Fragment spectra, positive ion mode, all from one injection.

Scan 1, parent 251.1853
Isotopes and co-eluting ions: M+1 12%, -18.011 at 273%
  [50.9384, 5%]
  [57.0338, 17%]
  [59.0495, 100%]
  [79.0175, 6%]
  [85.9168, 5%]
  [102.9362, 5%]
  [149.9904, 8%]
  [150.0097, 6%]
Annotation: Tentatively Tetrapropylene glycol, CC(O)COC(C)COC(C)COC(C)CO (C12H26O5, [M+H]+). Class: Organooxygen compounds. Observed at 6.5 min. CE 35.
Ranked candidates for C12H26O5 [M+H]+: Tetrapropylene glycol, CC(O)COC(C)COC(C)COC(C)CO 0.50; CC(O)COC(C)COCC(C)OCC(C)O 0.06; 1-[2-[2-(2-hydroxypropoxy)propoxy]propoxy]propan-2-ol, CC(O)COCC(C)OCC(C)OCC(C)O 0.05; CC(O)COCC(C)OC(C)COCC(C)O 0.05; 3-[3-[3-(3-hydroxypropoxy)propoxy]propoxy]propan-1-ol, OCCCOCCCOCCCOCCCO 0.05; not listed 0.29
Assigned peaks: 57.0338 C3H5O+ (C9H22O4 lost); 59.0495 C3H7O+ (C9H20O4 lost); 79.0175 C5H3O+ (C7H24O4 lost)

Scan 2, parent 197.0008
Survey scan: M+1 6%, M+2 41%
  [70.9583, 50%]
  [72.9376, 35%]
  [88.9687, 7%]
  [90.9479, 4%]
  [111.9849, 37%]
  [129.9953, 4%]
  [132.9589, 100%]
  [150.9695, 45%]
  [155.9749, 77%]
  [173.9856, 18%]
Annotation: Reads as inorganic or metal-containing ion. Observed at 6.5 min. CE 35.

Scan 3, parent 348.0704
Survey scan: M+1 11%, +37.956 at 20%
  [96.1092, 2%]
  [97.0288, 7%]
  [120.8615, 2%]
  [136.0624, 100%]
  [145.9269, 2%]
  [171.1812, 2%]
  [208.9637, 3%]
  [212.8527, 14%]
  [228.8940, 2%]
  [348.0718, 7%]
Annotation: Likely adenosine 5'-monophosphate, Nc1ncnc2c1ncn2C1OC(COP(=O)(O)O)C(O)C1O (C10H14N5O7P, [M+H]+). Class: Purine nucleotides. Observed at 6.5 min. CE 35.
Ranked candidates for C10H14N5O7P [M+H]+: adenosine 5'-monophosphate, Nc1ncnc2c1ncn2C1OC(COP(=O)(O)O)C(O)C1O 0.81; not listed 0.19
Assigned peaks: 97.0288 C5H5O2+; 136.0624 C5H6N5+ protonated adenine; 348.0718 C10H15N5O7P+ (precursor)

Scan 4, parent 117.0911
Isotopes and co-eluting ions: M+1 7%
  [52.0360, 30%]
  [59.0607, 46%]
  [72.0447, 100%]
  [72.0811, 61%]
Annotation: Ion formula C6H13O2+; adduct and structure open. Possibly formed in the source. Some main peaks are unassigned, so the spectrum may be mixed. Observed at 6.5 min. CE 35.

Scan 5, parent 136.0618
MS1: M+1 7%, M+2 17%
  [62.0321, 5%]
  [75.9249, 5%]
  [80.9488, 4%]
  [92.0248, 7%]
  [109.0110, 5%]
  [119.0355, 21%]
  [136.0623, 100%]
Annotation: Ion formula C5H6N5+; adduct and structure open. A better scan would help confirm this. Observed at 6.5 min. CE 35.
Assigned peaks: 92.0248 C4H2N3+ (CH4N2 lost); 119.0355 C5H3N4+ (NH3 lost); 136.0623 C5H6N5+ (precursor)

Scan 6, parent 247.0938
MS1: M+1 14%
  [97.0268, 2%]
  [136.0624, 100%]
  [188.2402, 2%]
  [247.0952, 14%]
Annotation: Tentative composition C10H11N6O2+. Observed at 6.5 min. CE 35.
Assigned peaks: 136.0624 C5H6N5+ (C5H5NO2 lost); 247.0952 C10H11N6O2+ (precursor)

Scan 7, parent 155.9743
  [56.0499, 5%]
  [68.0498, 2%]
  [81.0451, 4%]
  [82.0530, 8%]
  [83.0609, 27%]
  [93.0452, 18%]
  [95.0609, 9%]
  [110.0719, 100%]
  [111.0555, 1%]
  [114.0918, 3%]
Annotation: Formula: undetermined. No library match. The spectrum may be mixed. Observed at 6.5 min. CE 35.

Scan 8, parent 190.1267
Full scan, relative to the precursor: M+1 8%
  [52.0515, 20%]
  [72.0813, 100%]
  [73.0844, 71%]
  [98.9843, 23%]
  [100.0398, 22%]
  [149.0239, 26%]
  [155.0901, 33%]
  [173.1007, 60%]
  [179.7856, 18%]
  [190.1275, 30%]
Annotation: Ion formula C8H17N2O3+; adduct and structure open. What was isolated is the M+1 isotope of that ion. Observed at 6.5 min. CE 35.

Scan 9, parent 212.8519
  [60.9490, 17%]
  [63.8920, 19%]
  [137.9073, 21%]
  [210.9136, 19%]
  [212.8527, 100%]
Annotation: Reads as inorganic or metal-containing ion. Observed at 6.5 min. CE 35.

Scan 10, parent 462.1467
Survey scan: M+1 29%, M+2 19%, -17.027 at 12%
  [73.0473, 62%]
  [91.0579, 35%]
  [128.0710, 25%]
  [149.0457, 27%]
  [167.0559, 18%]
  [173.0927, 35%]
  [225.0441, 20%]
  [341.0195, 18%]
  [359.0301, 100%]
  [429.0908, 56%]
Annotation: Reads as siloxane background ion. Observed at 6.5 min. CE 35.

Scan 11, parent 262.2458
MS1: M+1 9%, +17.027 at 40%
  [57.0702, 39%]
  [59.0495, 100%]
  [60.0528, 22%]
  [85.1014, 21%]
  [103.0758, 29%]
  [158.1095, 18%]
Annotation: Tentatively 1-[2-(2-methoxyethoxy)ethoxy]decane, CCCCCCCCCCOCCOCCOC or a related isomer (C15H32O3, [M+H]+). Class: Organooxygen compounds. What was isolated is the M+1 isotope of that ion. Observed at 6.5 min. CE 35.

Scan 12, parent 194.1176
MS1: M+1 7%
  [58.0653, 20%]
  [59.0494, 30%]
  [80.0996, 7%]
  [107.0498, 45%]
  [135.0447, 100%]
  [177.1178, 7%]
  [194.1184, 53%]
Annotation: C11H16NO2+; most likely C11H16NO2 as [M]+. No structure assigned. Observed at 6.6 min. CE 35.
Ranked candidates for C11H16NO2 [M]+: (4-carboxyphenyl)methyl-trimethylazanium, C[N+](C)(C)Cc1ccc(C(=O)O)cc1 0.55; (3-carboxyphenyl)methyl-trimethylazanium, C[N+](C)(C)Cc1cccc(C(=O)O)c1 0.06; not listed 0.39
Assigned peaks: 58.0653 C3H8N+ (C8H8O2 lost); 59.0494 C3H7O+ (C8H9NO lost); 107.0498 C7H7O+ (C4H9NO lost); 135.0447 C8H7O2+ (C3H9N lost); 194.1184 C11H16NO2+ (precursor)

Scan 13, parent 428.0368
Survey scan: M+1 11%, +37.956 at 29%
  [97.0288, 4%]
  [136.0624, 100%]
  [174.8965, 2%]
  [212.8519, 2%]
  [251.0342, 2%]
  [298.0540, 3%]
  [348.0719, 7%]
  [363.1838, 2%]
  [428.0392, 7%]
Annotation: Tentatively Adenosine 5'-diphosphate, Nc1ncnc2c1ncn2C1OC(COP(=O)(O)OP(=O)(O)O)C(O)C1O (C10H15N5O10P2, [M+H]+). Class: Purine nucleotides. Observed at 6.5 min. CE 35.
Ranked candidates for C10H15N5O10P2 [M+H]+: Adenosine 5'-diphosphate, Nc1ncnc2c1ncn2C1OC(COP(=O)(O)OP(=O)(O)O)C(O)C1O 0.69; Adenosine 3',5'-diphosphate, Nc1ncnc2c1ncn2C1OC(COP(=O)(O)O)C(OP(=O)(O)O)C1O 0.05; not listed 0.26
Assigned peaks: 136.0624 C5H6N5+; 348.0719 C10H15N5O7P+ (HPO3 lost); 428.0392 C10H16N5O10P2+ (precursor)

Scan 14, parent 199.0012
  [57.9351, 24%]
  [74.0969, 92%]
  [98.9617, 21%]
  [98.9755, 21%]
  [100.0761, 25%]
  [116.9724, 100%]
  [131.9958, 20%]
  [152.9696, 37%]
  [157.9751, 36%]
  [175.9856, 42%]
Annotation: Reads as inorganic or metal-containing ion. The spectrum may be mixed. Observed at 6.5 min. CE 35.

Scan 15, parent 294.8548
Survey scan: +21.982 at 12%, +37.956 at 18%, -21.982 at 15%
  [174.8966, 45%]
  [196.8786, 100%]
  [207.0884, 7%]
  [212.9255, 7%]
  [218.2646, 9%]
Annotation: Reads as inorganic or metal-containing ion. A better scan would help confirm this. Observed at 6.5 min. CE 35.

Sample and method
Source: Vibrio cholerae
Instrument: Thermo Fusion Orbitrap
Sample: method: hilic pos; material: bacterial cells; strain: N16961 background; factor: mutanat; sample source: Bacterial origin
Project: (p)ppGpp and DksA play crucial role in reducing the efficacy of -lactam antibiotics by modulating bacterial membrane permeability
